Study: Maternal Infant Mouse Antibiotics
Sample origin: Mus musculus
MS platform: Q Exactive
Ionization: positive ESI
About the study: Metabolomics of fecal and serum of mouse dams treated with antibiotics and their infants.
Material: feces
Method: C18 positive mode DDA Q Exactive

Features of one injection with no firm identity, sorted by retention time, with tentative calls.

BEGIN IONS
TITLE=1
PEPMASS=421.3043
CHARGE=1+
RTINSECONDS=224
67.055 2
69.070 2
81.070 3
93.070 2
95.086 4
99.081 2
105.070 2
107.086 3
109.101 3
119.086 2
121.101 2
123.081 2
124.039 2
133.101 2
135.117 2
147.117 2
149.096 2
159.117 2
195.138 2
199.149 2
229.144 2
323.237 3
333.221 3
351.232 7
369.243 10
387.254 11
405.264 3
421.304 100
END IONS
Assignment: Ion C22H42N2NaO4+, likely [M+Na]+ of C22H42N2O4; structure open. Another ion of the same compound would help confirm this. Confidence 0.86.
Assigned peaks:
  421.304 = C22H42N2NaO4+ (precursor)
  229.144 = C12H21O4+ (C10H21N2Na lost)
  199.149 = C15H19+
  195.138 = C12H19O2+
  159.117 = C12H15+
  149.096 = C10H13O+
  147.117 = C11H15+
  135.117 = C10H15+
  133.101 = C10H13+
  124.039 = C6H6NO2+
  123.081 = C8H11O+
  121.101 = C9H13+
  119.086 = C9H11+
  109.101 = C8H13+
  107.086 = C8H11+
  105.070 = C8H9+
  99.081 = C6H11O+
  95.086 = C7H11+
  93.070 = C7H9+
  81.070 = C6H9+
  69.070 = C5H9+
  67.055 = C5H7+

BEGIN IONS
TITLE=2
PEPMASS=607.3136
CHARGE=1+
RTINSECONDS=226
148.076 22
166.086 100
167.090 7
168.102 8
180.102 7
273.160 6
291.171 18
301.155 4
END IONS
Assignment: Tentative composition C33H43N4O7+. Class: Tetrapyrroles and derivatives. Confidence 0.88.
Assigned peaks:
  301.155 = C17H21N2O3+
  291.171 = C16H23N2O3+
  273.160 = C16H21N2O2+
  180.102 = C10H14NO2+
  168.102 = C9H14NO2+
  166.086 = C9H12NO2+
  148.076 = C9H10NO+

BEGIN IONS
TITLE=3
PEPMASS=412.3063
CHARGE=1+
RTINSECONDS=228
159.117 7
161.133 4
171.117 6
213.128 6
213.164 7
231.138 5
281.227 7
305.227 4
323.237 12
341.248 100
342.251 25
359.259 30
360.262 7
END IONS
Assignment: Tentatively Norcholic acid, CC(CC(=O)O)C1CCC2C3C(O)CC4CC(O)CCC4(C)C3CC(O)C12C (C23H38O5, [M+NH4]+). Confidence 0.53.
Assigned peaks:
  359.259 = C23H35O3+ (2 H2O + NH3 lost)
  341.248 = C23H33O2+ (H9NO3 lost)
  323.237 = C23H31O+ (H11NO4 lost)
  281.227 = C21H29+ (C2H13NO5 lost)
  213.164 = C16H21+ (C7H21NO5 lost)
  213.128 = C15H17O+ (C8H25NO4 lost)
  171.117 = C13H15+
  161.133 = C12H17+
  159.117 = C12H15+
Ranked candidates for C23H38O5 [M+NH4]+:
  Norcholic acid, CC(CC(=O)O)C1CCC2C3C(O)CC4CC(O)CCC4(C)C3CC(O)C12C: 0.53
  CC(CCC(=O)O)C1CCC2C1C(O)CC1C2C(O)CC2CC(O)CCC21C: 0.08
  CC(CCC(=O)O)C1CCC2C3C(O)CC4CC(O)CCC4C3CC(O)C12C: 0.05
  Noravicholic acid, CC(CC(=O)O)C1C(O)CC2C3C(O)CC4CC(O)CCC4(C)C3CCC21C: 0.04
  CC(CCC(=O)O)C1C(O)CC2C1CCC1C2C(O)CC2CC(O)CCC21C: 0.04
  not listed: 0.26

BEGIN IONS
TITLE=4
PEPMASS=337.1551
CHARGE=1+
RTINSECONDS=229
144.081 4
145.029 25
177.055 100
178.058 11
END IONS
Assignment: Likely COc1cc(C=CC(=O)NCCc2c[nH]c3ccccc23)ccc1O (C20H20N2O3, [M+H]+). Confidence 0.76.
Assigned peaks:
  177.055 = C10H9O3+ feruloyl acylium
  145.029 = C9H5O2+ (C11H16N2O lost)
  144.081 = C10H10N+ (piece *CCc1c[nH]c2ccccc12)
Ranked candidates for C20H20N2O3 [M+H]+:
  COc1cc(C=CC(=O)NCCc2c[nH]c3ccccc23)ccc1O: 0.76
  not listed: 0.24

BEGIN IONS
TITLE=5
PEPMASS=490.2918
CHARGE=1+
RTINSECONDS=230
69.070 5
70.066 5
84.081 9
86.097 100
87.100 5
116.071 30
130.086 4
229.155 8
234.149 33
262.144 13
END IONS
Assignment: Tentative composition C26H40N3O6+. Class: Carboxylic acids and derivatives. Confidence 0.86.
Assigned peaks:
  262.144 = C15H20NO3+
  234.149 = C14H20NO2+
  229.155 = C11H21N2O3+
  130.086 = C6H12NO2+
  116.071 = C5H10NO2+
  86.097 = C5H12N+
  84.081 = C5H10N+
  70.066 = C4H8N+
  69.070 = C5H9+

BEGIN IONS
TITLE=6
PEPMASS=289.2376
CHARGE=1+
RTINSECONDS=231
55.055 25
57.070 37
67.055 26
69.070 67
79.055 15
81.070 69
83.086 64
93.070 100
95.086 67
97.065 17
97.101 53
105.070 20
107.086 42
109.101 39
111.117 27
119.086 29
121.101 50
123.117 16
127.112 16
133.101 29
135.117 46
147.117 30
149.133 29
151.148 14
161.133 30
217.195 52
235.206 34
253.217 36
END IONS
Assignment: Ion C16H33O4+, likely [M+H]+ of C16H32O4; structure open. Class: Fatty Acyls. Confidence 0.98.
Assigned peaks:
  253.217 = C16H29O2+ (2 H2O lost)
  235.206 = C16H27O+ (3 H2O lost)
  217.195 = C16H25+ (H8O4 lost)
  151.148 = C11H19+ (C5H14O4 lost)
  149.133 = C11H17+ (C5H16O4 lost)
  147.117 = C11H15+ (C5H18O4 lost)
  135.117 = C10H15+ (C6H18O4 lost)
  133.101 = C10H13+ (C6H20O4 lost)
  127.112 = C8H15O+ (C8H18O3 lost)
  123.117 = C9H15+ (C7H18O4 lost)
  121.101 = C9H13+ (C7H20O4 lost)
  119.086 = C9H11+ (C7H22O4 lost)
  111.117 = C8H15+ (C8H18O4 lost)
  109.101 = C8H13+ (C8H20O4 lost)
  107.086 = C8H11+ (C8H22O4 lost)
  105.070 = C8H9+ (C8H24O4 lost)
  97.101 = C7H13+ (C9H20O4 lost)
  97.065 = C6H9O+ (C10H24O3 lost)
  95.086 = C7H11+ (C9H22O4 lost)
  93.070 = C7H9+ (C9H24O4 lost)
  83.086 = C6H11+
  81.070 = C6H9+
  79.055 = C6H7+
  69.070 = C5H9+
  67.055 = C5H7+
  57.070 = C4H9+
  55.055 = C4H7+
Ranked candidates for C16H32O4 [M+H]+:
  10,16-dihydroxyhexadecanoic acid, O=C(O)CCCCCCCCC(O)CCCCCCO: 0.13
  9,16-dihydroxy-palmitic acid, O=C(O)CCCCCCCC(O)CCCCCCCO: 0.05
  11,16-dihydroxyhexadecanoic acid, O=C(O)CCCCCCCCCC(O)CCCCCO: 0.03
  not listed: 0.79

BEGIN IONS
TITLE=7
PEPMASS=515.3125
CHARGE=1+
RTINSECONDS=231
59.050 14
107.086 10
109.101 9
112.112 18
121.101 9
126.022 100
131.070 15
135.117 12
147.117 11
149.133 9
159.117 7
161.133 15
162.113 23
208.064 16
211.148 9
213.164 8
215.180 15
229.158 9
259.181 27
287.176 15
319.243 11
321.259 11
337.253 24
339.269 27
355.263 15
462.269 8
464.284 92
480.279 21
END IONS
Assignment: Low-mass fragments fit 162.113 C7H16NO3+, 161.133 C12H17+, 159.117 C12H15+, 149.133 C11H17+, 147.117 C11H15+, 135.117 C10H15+, 131.070 C6H11O3+, 121.101 C9H13+, 112.112 C7H14N+, 109.101 C8H13+, 107.086 C8H11+, 59.050 C3H7O+.

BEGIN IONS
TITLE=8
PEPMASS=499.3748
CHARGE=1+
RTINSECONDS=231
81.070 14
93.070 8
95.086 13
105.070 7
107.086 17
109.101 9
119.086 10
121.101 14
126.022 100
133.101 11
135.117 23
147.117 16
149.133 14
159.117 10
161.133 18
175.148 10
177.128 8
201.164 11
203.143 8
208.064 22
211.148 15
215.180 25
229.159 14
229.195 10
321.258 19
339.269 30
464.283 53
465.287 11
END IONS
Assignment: Tentative composition C27H51N2O6+. Another ion of the same compound would help confirm this. Confidence 0.63.
Assigned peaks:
  339.269 = C24H35O+ (C3H16N2O5 lost)
  321.258 = C24H33+ (C3H18N2O6 lost)
  229.195 = C17H25+
  229.159 = C16H21O+
  215.180 = C16H23+
  211.148 = C16H19+
  203.143 = C14H19O+
  201.164 = C15H21+
  177.128 = C12H17O+
  175.148 = C13H19+
  161.133 = C12H17+
  159.117 = C12H15+
  149.133 = C11H17+
  147.117 = C11H15+
  135.117 = C10H15+
  133.101 = C10H13+
  121.101 = C9H13+
  119.086 = C9H11+
  109.101 = C8H13+
  107.086 = C8H11+
  105.070 = C8H9+
  95.086 = C7H11+
  93.070 = C7H9+
  81.070 = C6H9+

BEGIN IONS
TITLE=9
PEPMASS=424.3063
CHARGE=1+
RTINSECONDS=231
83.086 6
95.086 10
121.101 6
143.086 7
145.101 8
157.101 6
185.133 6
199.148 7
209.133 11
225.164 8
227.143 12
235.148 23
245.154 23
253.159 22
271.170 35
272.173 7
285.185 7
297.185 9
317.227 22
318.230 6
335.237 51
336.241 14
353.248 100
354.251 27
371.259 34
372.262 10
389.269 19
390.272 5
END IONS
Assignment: Tentatively 7-Ketodeoxycholic acid, CC(CCC(=O)O)C1CCC2C3C(=O)CC4CC(O)CCC4(C)C3CC(O)C12C (C24H38O5, [M+NH4]+). Confidence 0.67.
Assigned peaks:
  389.269 = C24H37O4+ (H2O + NH3 lost)
  371.259 = C24H35O3+ (2 H2O + NH3 lost)
  353.248 = C24H33O2+ (H9NO3 lost)
  335.237 = C24H31O+ (H11NO4 lost)
  227.143 = C16H19O+ (C8H23NO4 lost)
  225.164 = C17H21+ (C7H21NO5 lost)
  209.133 = C16H17+
  199.148 = C15H19+
  185.133 = C14H17+
  157.101 = C12H13+
  145.101 = C11H13+
  143.086 = C11H11+
  121.101 = C9H13+
  95.086 = C7H11+
  83.086 = C6H11+
Ranked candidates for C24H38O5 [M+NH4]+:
  7-Ketodeoxycholic acid, CC(CCC(=O)O)C1CCC2C3C(=O)CC4CC(O)CCC4(C)C3CC(O)C12C: 0.67
  not listed: 0.33

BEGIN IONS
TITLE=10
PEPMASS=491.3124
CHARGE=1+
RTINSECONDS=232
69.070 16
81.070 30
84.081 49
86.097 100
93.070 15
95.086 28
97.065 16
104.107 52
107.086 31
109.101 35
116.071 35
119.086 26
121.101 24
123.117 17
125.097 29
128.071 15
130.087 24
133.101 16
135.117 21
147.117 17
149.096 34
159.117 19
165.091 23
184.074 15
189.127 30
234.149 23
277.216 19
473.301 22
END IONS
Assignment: Tentative composition C27H43N2O6+. A better scan would help confirm this. Confidence 0.76.
Assigned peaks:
  473.301 = C27H41N2O5+ (H2O lost)
  277.216 = C18H29O2+
  234.149 = C14H20NO2+
  189.127 = C13H17O+
  184.074 = C9H12O4+•
  165.091 = C10H13O2+
  159.117 = C12H15+
  149.096 = C10H13O+
  147.117 = C11H15+
  135.117 = C10H15+
  133.101 = C10H13+
  130.087 = C6H12NO2+
  128.071 = C6H10NO2+
  125.097 = C8H13O+
  123.117 = C9H15+
  121.101 = C9H13+
  119.086 = C9H11+
  116.071 = C5H10NO2+
  109.101 = C8H13+
  107.086 = C8H11+
  104.107 = C5H14NO+
  97.065 = C6H9O+
  95.086 = C7H11+
  93.070 = C7H9+
  86.097 = C5H12N+
  84.081 = C5H10N+
  81.070 = C6H9+
  69.070 = C5H9+

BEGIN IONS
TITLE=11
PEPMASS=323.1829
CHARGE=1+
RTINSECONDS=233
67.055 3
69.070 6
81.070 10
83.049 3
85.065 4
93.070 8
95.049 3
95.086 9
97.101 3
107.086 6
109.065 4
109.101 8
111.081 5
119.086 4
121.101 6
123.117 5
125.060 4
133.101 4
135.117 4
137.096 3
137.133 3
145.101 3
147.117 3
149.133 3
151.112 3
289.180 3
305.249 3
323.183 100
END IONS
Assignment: Ion C16H28NaO5+, likely [M+Na]+ of C16H28O5; structure open. Another ion of the same compound would help confirm this. Confidence 0.86.
Assigned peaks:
  323.183 = C16H28NaO5+ (precursor)
  151.112 = C10H15O+ (C6H13NaO4 lost)
  149.133 = C11H17+ (C5H11NaO5 lost)
  147.117 = C11H15+ (C5H13NaO5 lost)
  145.101 = C11H13+ (C5H15NaO5 lost)
  137.133 = C10H17+ (C6H11NaO5 lost)
  137.096 = C9H13O+ (C7H15NaO4 lost)
  135.117 = C10H15+ (C6H13NaO5 lost)
  133.101 = C10H13+ (C6H15NaO5 lost)
  125.060 = C7H9O2+ (C9H19NaO3 lost)
  123.117 = C9H15+
  121.101 = C9H13+
  119.086 = C9H11+
  111.081 = C7H11O+
  109.101 = C8H13+
  109.065 = C7H9O+
  107.086 = C8H11+
  97.101 = C7H13+
  95.086 = C7H11+
  95.049 = C6H7O+
  93.070 = C7H9+
  85.065 = C5H9O+
  83.049 = C5H7O+
  81.070 = C6H9+
  69.070 = C5H9+
  67.055 = C5H7+

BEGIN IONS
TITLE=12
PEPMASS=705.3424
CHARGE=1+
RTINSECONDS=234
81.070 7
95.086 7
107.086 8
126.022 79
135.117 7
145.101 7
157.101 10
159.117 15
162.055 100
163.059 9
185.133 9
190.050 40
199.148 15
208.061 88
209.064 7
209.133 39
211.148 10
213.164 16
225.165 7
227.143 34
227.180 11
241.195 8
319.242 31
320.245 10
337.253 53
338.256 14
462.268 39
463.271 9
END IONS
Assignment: Low-mass fragments fit 159.117 C12H15+, 157.101 C12H13+, 145.101 C11H13+, 135.117 C10H15+, 107.086 C8H11+, 95.086 C7H11+, 81.070 C6H9+. Formula candidates: C36H53N2O10S+ 0.30.

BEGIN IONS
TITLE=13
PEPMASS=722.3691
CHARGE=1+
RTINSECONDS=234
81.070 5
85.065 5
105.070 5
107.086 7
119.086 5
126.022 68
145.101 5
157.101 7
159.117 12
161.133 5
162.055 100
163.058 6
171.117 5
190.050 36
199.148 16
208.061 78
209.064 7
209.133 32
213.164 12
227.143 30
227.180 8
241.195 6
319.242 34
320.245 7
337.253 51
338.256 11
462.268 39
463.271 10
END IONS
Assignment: Low-mass fragments fit 161.133 C12H17+, 159.117 C12H15+, 157.101 C12H13+, 145.101 C11H13+, 107.086 C8H11+, 105.070 C8H9+, 85.065 C5H9O+, 81.070 C6H9+. Formula candidates: C36H56N3O10S+ 0.18.

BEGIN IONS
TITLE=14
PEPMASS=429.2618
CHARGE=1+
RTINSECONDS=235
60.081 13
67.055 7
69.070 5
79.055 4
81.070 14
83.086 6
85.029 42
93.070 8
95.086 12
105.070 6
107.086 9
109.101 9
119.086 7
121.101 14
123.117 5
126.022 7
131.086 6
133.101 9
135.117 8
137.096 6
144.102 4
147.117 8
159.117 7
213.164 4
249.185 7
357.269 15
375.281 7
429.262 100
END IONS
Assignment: Tentatively 7-Ketodeoxycholic acid, CC(CCC(=O)O)C1CCC2C3C(=O)CC4CC(O)CCC4(C)C3CC(O)C12C (C24H38O5, [M+Na]+). Another ion of the same compound would help confirm this. Confidence 0.55.
Assigned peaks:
  429.262 = C24H38NaO5+ (precursor)
  249.185 = C16H25O2+ (C8H13NaO3 lost)
  213.164 = C16H21+
  159.117 = C12H15+
  147.117 = C11H15+
  137.096 = C9H13O+
  135.117 = C10H15+
  133.101 = C10H13+
  131.086 = C10H11+
  123.117 = C9H15+
  121.101 = C9H13+
  119.086 = C9H11+
  109.101 = C8H13+
  107.086 = C8H11+
  105.070 = C8H9+
  95.086 = C7H11+
  93.070 = C7H9+
  85.029 = C4H5O2+
  83.086 = C6H11+
  81.070 = C6H9+
  79.055 = C6H7+
  69.070 = C5H9+
  67.055 = C5H7+

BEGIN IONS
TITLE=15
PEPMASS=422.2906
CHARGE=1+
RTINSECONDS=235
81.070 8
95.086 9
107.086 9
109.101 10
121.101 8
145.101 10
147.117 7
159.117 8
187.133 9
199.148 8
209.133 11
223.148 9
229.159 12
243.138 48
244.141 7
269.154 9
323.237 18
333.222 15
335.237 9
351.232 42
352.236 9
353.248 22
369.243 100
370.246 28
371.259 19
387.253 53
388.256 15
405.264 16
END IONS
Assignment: [M+NH4]+ of C24H36O5; a weak lead is 3a-7,12-diketo-cholanic-acid, CC(CCC(=O)O)C1CCC2C3C(=O)CC4CC(O)CCC4(C)C3CC(=O)C12C or something close to it. Confidence 0.67.
Assigned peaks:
  405.264 = C24H37O5+ (NH3 lost)
  387.253 = C24H35O4+ (H2O + NH3 lost)
  369.243 = C24H33O3+ (2 H2O + NH3 lost)
  351.232 = C24H31O2+ (H9NO3 lost)
  333.222 = C24H29O+ (H11NO4 lost)
  323.237 = C23H31O+ (CH9NO4 lost)
  229.159 = C16H21O+ (C8H19NO4 lost)
  223.148 = C17H19+ (C7H21NO5 lost)
  209.133 = C16H17+
  199.148 = C15H19+
  187.133 = C10H19O3+
  159.117 = C12H15+
  147.117 = C11H15+
  145.101 = C11H13+
  121.101 = C9H13+
  109.101 = C8H13+
  107.086 = C8H11+
  95.086 = C7H11+
  81.070 = C6H9+
Ranked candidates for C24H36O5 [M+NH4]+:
  3a-7,12-diketo-cholanic-acid, CC(CCC(=O)O)C1CCC2C3C(=O)CC4CC(O)CCC4(C)C3CC(=O)C12C: 0.44
  not listed: 0.56
